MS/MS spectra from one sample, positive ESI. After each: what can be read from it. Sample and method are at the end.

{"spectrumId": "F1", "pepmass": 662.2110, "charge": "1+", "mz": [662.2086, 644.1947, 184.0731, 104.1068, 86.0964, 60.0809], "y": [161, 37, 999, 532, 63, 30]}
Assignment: Small ions: 104.1068 C5H14NO+, 86.0964 C5H12N+. Commonly read as 104.1068 (choline), though other structures fit. Formula candidates: C33H38NNaO10P+ 0.10. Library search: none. It comes off at 969 s.

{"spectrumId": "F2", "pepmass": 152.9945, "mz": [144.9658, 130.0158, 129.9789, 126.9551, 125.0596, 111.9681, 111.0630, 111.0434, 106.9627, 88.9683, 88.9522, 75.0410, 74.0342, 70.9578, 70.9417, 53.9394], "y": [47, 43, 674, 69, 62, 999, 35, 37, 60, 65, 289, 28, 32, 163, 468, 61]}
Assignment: Reads as inorganic or metal-containing ion. (p = 0.80). It comes off at 1129 s.

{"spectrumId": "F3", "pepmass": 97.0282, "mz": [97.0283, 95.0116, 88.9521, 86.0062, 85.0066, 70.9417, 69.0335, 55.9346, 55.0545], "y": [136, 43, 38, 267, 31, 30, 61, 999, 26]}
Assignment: Ion formula probably C5H5O2+. Much of the strong signal is not assigned to this ion. It comes off at 1108 s.

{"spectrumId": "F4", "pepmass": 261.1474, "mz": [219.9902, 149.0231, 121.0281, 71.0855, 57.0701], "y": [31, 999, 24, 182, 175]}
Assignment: Peaks explained: 149.0231 C8H5O3+, 71.0855 C5H11+, 57.0701 C4H9+. Tentatively MEHP, CCCCC(CC)COC(=O)c1ccccc1C(=O)O (C16H22O4, [M+H-H2O]+). (p = 0.65). It comes off at 1070 s.
Chance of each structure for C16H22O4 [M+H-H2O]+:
  MEHP, CCCCC(CC)COC(=O)c1ccccc1C(=O)O, p=0.65
  Octyl hydrogen phthalate, CCCCCCCCOC(=O)c1ccccc1C(=O)O, p=0.09
  something else, p=0.26

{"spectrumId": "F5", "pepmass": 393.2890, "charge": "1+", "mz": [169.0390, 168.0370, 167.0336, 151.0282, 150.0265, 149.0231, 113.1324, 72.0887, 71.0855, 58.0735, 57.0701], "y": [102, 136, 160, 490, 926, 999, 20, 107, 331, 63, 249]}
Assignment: Small ions: 71.0855 C5H11+, 57.0701 C4H9+. Formula: undetermined. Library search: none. It comes off at 1071 s.

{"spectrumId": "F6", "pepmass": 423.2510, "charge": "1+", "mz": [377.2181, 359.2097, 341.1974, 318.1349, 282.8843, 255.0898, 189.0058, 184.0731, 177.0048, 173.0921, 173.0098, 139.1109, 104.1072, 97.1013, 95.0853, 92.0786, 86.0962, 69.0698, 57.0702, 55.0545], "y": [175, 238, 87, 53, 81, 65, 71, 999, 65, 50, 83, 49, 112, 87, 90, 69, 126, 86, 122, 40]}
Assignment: Small ions: 104.1072 C5H14NO+, 86.0962 C5H12N+, 57.0702 C4H9+. Formula: undetermined. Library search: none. It comes off at 1083 s.

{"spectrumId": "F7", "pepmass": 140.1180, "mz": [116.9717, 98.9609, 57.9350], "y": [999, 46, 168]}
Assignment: Ion formula probably C7H14N3+. This ion alone may not settle the call. Much of the strong signal is not assigned to this ion. It comes off at 957 s.

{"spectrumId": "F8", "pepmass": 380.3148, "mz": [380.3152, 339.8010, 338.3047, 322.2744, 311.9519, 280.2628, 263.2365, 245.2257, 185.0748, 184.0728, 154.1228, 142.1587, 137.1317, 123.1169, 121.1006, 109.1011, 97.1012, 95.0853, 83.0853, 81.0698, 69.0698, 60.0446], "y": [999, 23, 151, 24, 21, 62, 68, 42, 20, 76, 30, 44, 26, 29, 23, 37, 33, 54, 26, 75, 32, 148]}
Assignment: Losses from the precursor: C2H2O to 338.3047. Small ions: 95.0853 C7H11+, 81.0698 C6H9+, 60.0446 C2H6NO+. Formula: undetermined. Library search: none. It comes off at 1008 s.

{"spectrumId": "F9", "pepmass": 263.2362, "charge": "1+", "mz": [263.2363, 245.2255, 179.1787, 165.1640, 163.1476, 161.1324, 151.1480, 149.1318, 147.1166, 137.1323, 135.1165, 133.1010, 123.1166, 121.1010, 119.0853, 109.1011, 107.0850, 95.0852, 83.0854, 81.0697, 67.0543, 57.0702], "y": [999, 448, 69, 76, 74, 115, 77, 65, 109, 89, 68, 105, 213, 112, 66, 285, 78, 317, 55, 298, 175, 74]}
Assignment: Losses from the precursor: H2O to 245.2255. Ion formula C18H31O+; adduct and structure open. (p = 1.00). It comes off at 934 s.

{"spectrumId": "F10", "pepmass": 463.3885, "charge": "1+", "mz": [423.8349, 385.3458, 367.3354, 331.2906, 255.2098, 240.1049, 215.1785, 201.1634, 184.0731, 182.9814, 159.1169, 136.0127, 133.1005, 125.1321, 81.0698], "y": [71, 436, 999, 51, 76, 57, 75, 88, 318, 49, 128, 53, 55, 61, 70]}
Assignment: Small ions: 159.1169 C12H15+, 125.1321 C9H17+, 81.0698 C6H9+. Formula: undetermined. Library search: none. It comes off at 1003 s.

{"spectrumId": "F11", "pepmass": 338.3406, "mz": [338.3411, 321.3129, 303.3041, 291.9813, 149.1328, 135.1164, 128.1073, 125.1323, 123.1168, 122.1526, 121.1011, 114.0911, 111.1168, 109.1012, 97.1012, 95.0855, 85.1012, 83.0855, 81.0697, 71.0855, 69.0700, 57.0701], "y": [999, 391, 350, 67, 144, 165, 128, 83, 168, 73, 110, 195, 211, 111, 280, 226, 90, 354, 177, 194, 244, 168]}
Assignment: Losses from the precursor: H2O + NH3 to 303.3041. Ion formula C22H44NO+; adduct and structure open. Class: Fatty Acyls. (p = 1.00). It comes off at 909 s.

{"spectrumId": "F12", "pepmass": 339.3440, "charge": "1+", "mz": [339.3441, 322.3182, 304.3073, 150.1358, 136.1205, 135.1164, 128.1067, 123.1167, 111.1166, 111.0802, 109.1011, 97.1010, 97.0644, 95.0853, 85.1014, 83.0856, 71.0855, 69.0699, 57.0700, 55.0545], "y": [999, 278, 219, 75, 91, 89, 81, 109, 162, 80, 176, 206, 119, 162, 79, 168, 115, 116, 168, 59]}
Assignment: Losses from the precursor: NH3 to 322.3182, H2O + NH3 to 304.3073. Ion formula C22H44NO+; adduct and structure open. Class: Fatty Acyls. What was isolated is the M+1 isotope of that ion. (p = 0.93). It comes off at 903 s.

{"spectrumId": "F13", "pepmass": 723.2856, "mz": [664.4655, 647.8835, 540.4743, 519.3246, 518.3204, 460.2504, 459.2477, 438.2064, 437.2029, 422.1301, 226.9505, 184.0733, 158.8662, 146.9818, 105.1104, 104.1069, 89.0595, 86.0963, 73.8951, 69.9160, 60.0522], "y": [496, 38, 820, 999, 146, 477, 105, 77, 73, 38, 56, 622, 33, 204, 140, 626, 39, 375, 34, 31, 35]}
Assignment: Small ions: 104.1069 C5H14NO+, 86.0963 C5H12N+. Commonly read as 104.1069 (choline), though other structures fit. Formula: undetermined. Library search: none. It comes off at 1082 s.

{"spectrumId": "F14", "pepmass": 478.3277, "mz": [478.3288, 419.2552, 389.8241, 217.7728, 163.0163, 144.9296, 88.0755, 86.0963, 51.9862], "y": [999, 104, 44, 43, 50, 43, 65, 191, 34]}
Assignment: Losses from the precursor: C3H9N to 419.2552. Probably LPC 16:0, C24H50NO7P, as [M+H-H2O]+. (p = 0.73). It comes off at 1074 s.

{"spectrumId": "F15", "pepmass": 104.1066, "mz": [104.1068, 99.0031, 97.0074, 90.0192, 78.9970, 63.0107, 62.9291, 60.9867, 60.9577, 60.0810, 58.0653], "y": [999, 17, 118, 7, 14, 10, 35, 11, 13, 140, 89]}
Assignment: Losses from the precursor: C2H6O to 58.0653. Tentatively Choline, C[N+](C)(C)CCO or a related isomer (C5H14NO, [M]+). Class: Organonitrogen compounds. (p = 0.68). It comes off at 1092 s.
Chance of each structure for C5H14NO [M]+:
  Choline, C[N+](C)(C)CCO, p=0.46
  something else, p=0.54

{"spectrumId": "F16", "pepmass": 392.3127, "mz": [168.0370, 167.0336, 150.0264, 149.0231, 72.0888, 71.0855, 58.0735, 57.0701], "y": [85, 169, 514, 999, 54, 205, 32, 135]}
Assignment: Small ions: 71.0855 C5H11+, 57.0701 C4H9+. Formula: undetermined. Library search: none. It comes off at 1072 s.

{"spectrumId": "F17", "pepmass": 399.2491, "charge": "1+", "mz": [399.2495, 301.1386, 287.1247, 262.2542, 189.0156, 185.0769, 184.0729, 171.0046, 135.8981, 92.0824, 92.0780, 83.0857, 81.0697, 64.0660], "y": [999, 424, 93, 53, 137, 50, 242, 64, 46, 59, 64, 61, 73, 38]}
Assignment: Small ions: 83.0857 C6H11+, 81.0697 C6H9+. Formula: undetermined. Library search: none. It comes off at 1036 s.

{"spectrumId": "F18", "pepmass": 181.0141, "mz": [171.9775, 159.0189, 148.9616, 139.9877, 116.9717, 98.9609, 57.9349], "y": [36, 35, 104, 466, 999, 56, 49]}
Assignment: Reads as inorganic or metal-containing ion. (p = 0.80). It comes off at 969 s.

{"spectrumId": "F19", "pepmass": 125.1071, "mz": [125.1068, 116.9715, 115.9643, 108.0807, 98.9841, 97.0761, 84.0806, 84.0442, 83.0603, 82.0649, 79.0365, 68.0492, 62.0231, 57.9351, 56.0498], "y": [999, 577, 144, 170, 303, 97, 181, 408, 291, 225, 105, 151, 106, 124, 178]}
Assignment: Losses from the precursor: NH3 to 108.0807, C2H4 to 97.0761, C3H6 to 83.0603. Fragments: 83.0603 C4H7N2+, 82.0649 C5H8N+. Ion formula probably C7H13N2+. It comes off at 984 s.

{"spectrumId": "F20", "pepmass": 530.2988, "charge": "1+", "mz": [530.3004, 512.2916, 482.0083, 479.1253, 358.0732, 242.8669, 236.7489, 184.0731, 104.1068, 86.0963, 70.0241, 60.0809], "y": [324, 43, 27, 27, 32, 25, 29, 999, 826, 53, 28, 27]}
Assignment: Small ions: 104.1068 C5H14NO+, 86.0963 C5H12N+. Commonly read as 104.1068 (choline), though other structures fit. Formula candidates: C32H40N3O4+ 0.09. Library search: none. It comes off at 1028 s.

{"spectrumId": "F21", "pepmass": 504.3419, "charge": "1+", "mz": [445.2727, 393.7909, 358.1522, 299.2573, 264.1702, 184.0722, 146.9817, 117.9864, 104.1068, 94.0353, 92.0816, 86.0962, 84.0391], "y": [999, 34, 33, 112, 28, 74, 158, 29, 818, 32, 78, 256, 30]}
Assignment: Main product ions: 146.9817 C2H5NaO4P+, 104.1068 C5H14NO+, 86.0962 C5H12N+. Ion formula C24H52NNaO6P+; adduct and structure open. Class: Glycerophospholipids. (p = 1.00). It comes off at 959 s.

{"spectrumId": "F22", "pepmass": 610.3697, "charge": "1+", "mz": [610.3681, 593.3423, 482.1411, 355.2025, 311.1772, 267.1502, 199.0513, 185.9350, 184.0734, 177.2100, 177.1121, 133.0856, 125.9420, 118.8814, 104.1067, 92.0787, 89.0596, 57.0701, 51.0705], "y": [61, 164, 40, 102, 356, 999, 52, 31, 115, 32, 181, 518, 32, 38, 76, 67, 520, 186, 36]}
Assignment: Losses from the precursor: NH3 to 593.3423. Formula candidates: C29H57NO10P+ 0.74; C31H57KNO8+ 0.25. Under C29H57NO10P+: peaks explained: 311.1772 C17H28O3P+, 133.0856 C6H13O3+, 89.0596 C4H9O2+. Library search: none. It comes off at 891 s.

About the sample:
Organism: Homo sapiens
Method: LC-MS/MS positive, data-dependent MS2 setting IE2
Material: serum (reference material SRM 971)
Data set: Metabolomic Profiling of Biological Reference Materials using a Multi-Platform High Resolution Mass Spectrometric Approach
Keywords: Metabolomics, Biofluid
MassIVE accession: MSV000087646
